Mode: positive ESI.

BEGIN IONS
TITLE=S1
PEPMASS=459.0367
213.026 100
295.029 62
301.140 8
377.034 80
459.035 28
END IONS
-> Tentative formulas, best first: C12H15N2O17+ (73% of fragment height). RT 0.4 min.

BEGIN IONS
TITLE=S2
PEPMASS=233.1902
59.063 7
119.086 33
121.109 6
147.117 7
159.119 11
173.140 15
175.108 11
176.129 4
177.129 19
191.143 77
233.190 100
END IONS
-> Ion formula probably C16H25O+. This spectrum alone may not be enough to confirm it. Estimated probability 0.70. RT 0.7 min.
Fragment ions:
119.086 C9H11+
147.117 C11H15+
191.143 C13H19O+
233.190 C16H25O+ precursor

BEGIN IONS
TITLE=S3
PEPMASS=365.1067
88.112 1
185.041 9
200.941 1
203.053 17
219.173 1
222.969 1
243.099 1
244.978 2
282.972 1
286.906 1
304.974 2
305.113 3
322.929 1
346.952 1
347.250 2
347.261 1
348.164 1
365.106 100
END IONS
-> Likely formula C12H22O11 ([M+Na]+, ion C12H22NaO11+). Estimated probability 0.76. RT 1.3 min.
Fragment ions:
185.041 C6H10NaO5+
203.053 C6H12NaO6+
222.969 C3H4NaO10+
365.106 C12H22NaO11+ precursor

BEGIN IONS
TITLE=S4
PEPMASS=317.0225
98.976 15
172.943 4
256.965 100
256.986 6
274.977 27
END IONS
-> Reads as inorganic or metal-containing ion. Estimated probability 0.80. RT 1.1 min.

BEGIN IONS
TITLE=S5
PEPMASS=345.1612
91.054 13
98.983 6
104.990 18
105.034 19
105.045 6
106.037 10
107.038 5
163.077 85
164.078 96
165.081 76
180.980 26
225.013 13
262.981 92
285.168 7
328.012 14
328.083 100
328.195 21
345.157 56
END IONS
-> Low-mass fragments fit 105.045 C6H5N2+, 91.054 C7H7+. RT 0.9 min.

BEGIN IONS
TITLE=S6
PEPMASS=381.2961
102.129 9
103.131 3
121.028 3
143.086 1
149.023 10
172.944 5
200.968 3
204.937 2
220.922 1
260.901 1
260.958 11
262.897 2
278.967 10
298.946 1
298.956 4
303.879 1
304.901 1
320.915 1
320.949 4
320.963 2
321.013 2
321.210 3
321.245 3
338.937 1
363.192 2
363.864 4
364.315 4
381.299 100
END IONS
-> Low-mass fragments fit 143.086 C11H11+, 102.129 C6H16N+. RT 4.0 min.

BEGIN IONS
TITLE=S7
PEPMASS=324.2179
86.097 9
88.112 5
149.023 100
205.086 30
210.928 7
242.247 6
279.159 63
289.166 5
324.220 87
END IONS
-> Ion formula probably C18H30NO4+. This spectrum alone may not be enough to confirm it. Estimated probability 0.68. RT 4.1 min.
Candidates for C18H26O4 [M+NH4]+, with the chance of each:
Dipentyl phthalate, CCCCCOC(=O)c1ccccc1C(=O)OCCCCC 24%
not listed 76%
Fragment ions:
149.023 C8H5O3+
279.159 C16H23O4+
324.220 C18H30NO4+ precursor

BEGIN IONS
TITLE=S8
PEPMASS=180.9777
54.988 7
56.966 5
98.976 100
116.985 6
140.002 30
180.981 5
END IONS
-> Reads as inorganic or metal-containing ion. Estimated probability 0.80. RT 0.1 min.

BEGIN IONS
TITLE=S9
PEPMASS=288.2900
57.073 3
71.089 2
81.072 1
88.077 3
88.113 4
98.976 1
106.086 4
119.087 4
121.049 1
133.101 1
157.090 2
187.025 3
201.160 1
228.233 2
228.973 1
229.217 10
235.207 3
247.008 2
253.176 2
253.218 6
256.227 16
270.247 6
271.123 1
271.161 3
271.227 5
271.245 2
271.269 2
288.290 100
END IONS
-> Ion formula probably C17H38NO2+. RT 1.8 min.

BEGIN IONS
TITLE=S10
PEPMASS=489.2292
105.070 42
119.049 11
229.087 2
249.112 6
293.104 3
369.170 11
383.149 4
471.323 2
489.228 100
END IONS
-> Low-mass fragments fit 105.070 C8H9+. Tentative formulas, best first: C30H33O6+ (81% of fragment height). RT 1.5 min.

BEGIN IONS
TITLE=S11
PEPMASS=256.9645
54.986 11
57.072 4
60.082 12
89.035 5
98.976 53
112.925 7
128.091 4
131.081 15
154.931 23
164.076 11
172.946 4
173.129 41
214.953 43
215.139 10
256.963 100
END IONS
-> Losses from the precursor: C2H2O to 214.953. RT 1.1 min.

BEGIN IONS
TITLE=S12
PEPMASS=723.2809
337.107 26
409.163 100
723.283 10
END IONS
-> Tentative formulas, best first: C42H43O11+ (87% of fragment height). RT 0.6 min.

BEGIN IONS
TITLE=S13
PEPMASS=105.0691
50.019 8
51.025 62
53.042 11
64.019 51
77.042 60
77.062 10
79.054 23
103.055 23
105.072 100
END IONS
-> Ion formula probably C8H9+. May be an in-source fragment. Some main peaks are unassigned, so the spectrum may be mixed. RT 0.6 min.

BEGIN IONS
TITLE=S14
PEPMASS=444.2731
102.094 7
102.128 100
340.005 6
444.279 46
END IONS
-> Low-mass fragments fit 102.128 C6H16N+. Tentative formulas, best first: C26H38NO5+ (63% of fragment height). RT 0.9 min.

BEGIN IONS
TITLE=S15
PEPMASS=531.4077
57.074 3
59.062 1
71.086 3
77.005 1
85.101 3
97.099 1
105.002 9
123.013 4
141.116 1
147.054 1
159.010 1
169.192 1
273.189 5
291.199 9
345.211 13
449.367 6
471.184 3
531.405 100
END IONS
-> Likely formula C30H58O5S ([M+H]+, ion C30H59O5S+). This scan alone may not settle the call. Estimated probability 0.86. RT 5.7 min.
Candidates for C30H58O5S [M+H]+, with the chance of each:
CCCCCCCCCCCCOC(=O)CCSCCC(=O)OCCCCCCCCCCCCO (in silico) 11%
Didodecyl 3,3'-sulphinylbispropionate, CCCCCCCCCCCCOC(=O)CC[S+]([O-])CCC(=O)OCCCCCCCCCCCC 11%
CCCCCCCCCCCCOC(=O)CCSCCC(=O)OCCCCCCC(O)CCCCC 6%
not listed 72%
Fragment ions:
71.086 C5H11+
77.005 C2H5OS+
85.101 C6H13+
105.002 C3H5O2S+
123.013 C3H7O3S+
159.010 C6H7O3S+
273.189 C15H29O2S+
291.199 C15H31O3S+
345.211 C18H33O4S+
449.367 C25H53O4S+
531.405 C30H59O5S+ precursor

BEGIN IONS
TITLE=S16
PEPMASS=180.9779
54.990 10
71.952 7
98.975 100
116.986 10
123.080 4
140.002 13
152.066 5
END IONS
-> Reads as inorganic or metal-containing ion. Estimated probability 0.80. RT 2.4 min.

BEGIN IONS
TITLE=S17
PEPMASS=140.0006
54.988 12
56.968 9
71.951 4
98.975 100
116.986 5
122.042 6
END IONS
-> Reads as inorganic or metal-containing ion. Estimated probability 0.80. RT 0.8 min.

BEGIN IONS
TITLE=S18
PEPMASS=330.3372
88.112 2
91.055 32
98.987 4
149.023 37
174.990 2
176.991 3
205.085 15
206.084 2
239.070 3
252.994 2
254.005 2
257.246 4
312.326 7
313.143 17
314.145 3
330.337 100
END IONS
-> Ion formula probably C20H44NO2+. RT 2.8 min.

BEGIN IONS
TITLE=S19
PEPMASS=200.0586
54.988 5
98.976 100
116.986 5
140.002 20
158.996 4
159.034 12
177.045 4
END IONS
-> Likely calcium adduct ion: CaC7H14NO3+. Estimated probability 0.58. RT 2.9 min.

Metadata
Study design: Pregnant sheep were exposed to three doses of bisphenol A (BPA) during gestation, and plasma lipid profiles were compared with untreated controls. The aim is to test whether gestational BPA exposure alters circulating free fatty acids and causes dyslipidemia.
Material: lipid standards
Run type: standard
Data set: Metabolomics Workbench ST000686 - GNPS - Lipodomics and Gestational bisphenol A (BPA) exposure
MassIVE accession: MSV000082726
